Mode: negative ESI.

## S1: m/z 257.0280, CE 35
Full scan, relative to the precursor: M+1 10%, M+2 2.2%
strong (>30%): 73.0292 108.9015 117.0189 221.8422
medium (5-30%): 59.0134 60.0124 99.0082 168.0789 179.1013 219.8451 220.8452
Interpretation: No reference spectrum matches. Formula: undetermined. RT 4.4 min.

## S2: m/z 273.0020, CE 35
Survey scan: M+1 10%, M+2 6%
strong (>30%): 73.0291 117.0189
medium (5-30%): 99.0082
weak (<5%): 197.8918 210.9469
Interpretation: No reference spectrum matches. Formula candidates: C6H10O10P- (87% of fragment height). If right, neutral C6H11O10P, [M-H]-. If C6H10O10P-: fragment formulas: 117.0189 C4H5O4-, 99.0082 C4H3O3-, 73.0291 C3H5O2-. RT 4.4 min.

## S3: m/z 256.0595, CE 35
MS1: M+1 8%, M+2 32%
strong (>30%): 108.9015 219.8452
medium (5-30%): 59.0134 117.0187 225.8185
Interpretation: Reads as inorganic or metal-containing ion. (p = 0.80). RT 4.5 min.

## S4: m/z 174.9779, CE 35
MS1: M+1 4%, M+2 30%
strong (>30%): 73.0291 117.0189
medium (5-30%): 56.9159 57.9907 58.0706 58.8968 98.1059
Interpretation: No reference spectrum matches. Formula: undetermined. RT 4.4 min.

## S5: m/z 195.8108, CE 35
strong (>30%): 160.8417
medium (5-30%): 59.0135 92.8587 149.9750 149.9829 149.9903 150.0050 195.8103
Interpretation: Reads as inorganic or metal-containing ion. A better scan would help confirm this. (p = 0.78). RT 4.5 min.

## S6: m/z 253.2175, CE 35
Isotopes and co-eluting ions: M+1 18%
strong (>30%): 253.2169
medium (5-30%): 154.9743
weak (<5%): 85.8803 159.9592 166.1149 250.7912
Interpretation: Tentative composition C16H29O2-. RT 4.5 min.

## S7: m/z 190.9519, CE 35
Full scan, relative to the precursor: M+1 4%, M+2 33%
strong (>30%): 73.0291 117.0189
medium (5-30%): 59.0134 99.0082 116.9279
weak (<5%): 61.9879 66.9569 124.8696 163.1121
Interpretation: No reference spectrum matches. Formula: undetermined. RT 4.4 min.

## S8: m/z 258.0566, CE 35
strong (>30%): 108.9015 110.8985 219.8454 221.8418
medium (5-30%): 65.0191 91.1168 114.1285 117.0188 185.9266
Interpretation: Reads as inorganic or metal-containing ion. (p = 0.80) The spectrum may be mixed. RT 4.4 min.

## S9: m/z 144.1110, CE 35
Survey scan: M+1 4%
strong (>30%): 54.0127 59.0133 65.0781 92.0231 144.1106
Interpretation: Tentative composition C8H15O2-. What was isolated is the M+1 isotope of that ion. RT 4.4 min.

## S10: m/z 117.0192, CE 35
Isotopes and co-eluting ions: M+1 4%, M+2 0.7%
strong (>30%): 73.0291 [C3H5O2- (CO2 lost)]
medium (5-30%): 99.0084 [C4H3O3- (H2O lost)] 117.0189 [C4H5O4- (precursor)]
Interpretation: [M-H]- of C4H6O4, probably Succinic acid, O=C(O)CCC(=O)O. (p = 0.72). RT 4.4 min.
Structure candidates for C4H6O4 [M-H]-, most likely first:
- Succinic acid, O=C(O)CCC(=O)O 0.72
- not listed 0.28

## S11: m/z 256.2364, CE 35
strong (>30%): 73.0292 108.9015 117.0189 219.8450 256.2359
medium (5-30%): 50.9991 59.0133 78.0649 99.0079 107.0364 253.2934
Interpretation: Ion formula C16H31O2-; adduct and structure open. What was isolated is the M+1 isotope of that ion. The spectrum may be mixed. RT 4.4 min.

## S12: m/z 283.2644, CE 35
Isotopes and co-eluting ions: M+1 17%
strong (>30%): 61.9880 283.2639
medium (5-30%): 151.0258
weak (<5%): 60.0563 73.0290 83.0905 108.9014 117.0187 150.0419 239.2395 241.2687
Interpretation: Tentative composition C18H35O2-. RT 4.4 min.

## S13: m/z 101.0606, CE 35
strong (>30%): 59.0135 [C2H3O2- (C3H6 lost)] 101.0602 [C5H9O2- (precursor)]
medium (5-30%): 56.9707 77.9804
Interpretation: Tentative composition C5H9O2-. (p = 0.68). RT 4.4 min.

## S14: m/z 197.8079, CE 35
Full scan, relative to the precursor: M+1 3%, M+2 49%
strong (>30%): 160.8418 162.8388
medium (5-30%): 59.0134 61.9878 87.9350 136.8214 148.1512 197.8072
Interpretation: Reads as inorganic or metal-containing ion. (p = 0.80). RT 4.4 min.

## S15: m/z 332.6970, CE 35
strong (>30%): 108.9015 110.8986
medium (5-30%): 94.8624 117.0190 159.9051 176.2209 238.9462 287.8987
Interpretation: Reads as inorganic or metal-containing ion. A better scan would help confirm this. (p = 0.78). RT 4.4 min.

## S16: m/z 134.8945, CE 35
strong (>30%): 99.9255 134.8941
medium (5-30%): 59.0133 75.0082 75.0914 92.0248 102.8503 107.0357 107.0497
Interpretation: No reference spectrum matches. Formula: undetermined. RT 4.5 min.

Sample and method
Source: Vibrio cholerae
Instrument: Thermo Fusion Orbitrap
Sample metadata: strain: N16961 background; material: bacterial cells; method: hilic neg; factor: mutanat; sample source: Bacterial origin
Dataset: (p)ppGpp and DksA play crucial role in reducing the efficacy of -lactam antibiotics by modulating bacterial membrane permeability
